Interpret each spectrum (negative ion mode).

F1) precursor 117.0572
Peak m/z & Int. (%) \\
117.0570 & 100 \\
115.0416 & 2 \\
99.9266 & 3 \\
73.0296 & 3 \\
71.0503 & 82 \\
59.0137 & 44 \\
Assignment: Unknown. RT 83 s. CE 53.

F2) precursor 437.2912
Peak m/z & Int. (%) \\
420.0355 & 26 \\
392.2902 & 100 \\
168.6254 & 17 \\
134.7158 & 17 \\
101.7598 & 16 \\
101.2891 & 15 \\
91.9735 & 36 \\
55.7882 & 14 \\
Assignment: Best ion formula, uncertain: C25H41O6-. This ion alone may not settle the call. Some main peaks are unassigned, so the spectrum may be mixed. RT 83 s. CE 53.

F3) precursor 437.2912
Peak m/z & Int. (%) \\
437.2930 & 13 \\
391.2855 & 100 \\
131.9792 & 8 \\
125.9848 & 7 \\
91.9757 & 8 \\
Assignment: Best ion formula, uncertain: C25H41O6-. Confidence 0.52. RT 85 s. CE 53.
Peaks: 391.2855 = C24H39O4- (CH2O2 lost); 437.2930 = precursor

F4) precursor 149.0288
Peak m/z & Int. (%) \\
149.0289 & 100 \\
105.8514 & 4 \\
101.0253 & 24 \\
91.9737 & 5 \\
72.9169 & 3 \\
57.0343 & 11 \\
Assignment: Losses from the precursor: CH4S to 101.0253. RT 85 s. CE 53.

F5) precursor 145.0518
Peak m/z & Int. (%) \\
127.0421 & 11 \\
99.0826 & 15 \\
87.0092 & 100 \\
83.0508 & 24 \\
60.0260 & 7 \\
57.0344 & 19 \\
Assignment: Best ion formula, uncertain: C6H9O4-. Confidence 0.89. RT 86 s. CE 53.
Peaks: 57.0344 = C3H5O- (C3H4O3 lost); 83.0508 = C5H7O- (CH2O3 lost); 87.0092 = C3H3O3- (C3H6O lost)

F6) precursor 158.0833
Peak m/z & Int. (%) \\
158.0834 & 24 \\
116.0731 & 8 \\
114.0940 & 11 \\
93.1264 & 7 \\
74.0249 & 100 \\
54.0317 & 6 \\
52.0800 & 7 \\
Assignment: Losses from the precursor: CO2 to 114.0940. RT 86 s. CE 53.

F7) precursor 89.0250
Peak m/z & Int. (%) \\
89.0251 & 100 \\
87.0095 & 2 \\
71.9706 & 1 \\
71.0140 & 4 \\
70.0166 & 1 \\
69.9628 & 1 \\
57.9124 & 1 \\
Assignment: Losses from the precursor: H2O to 71.0140. RT 88 s. CE 53.

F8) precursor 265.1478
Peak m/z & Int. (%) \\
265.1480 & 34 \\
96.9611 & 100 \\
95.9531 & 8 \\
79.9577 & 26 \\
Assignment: Likely Dodecyl sulfate, CCCCCCCCCCCCOS(=O)(=O)O or a close isomer (C12H26O4S, [M-H]-). Class: Organic sulfuric acids and derivatives. Confidence 0.82. RT 88 s. CE 53.
Peaks: 96.9611 = HO4S-; 265.1480 = precursor
Chance of each structure for C12H26O4S [M-H]-: Dodecyl sulfate, CCCCCCCCCCCCOS(=O)(=O)O 46%; not listed 54%

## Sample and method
Organism: Rattus norvegicus
Mass spectrometer: Thermo Q Exactive Orbitrap
Preparation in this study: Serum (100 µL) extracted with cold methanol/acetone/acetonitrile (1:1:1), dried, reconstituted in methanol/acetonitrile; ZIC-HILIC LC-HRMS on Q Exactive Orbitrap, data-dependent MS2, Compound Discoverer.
Run details: time: 3 weeks treatment; material: serum; treatment: vehicle (saline); health: control (group housed); chromatography: HILIC; SeQuant ZIC-HILIC (150 x 2.1mm,5um)
Study: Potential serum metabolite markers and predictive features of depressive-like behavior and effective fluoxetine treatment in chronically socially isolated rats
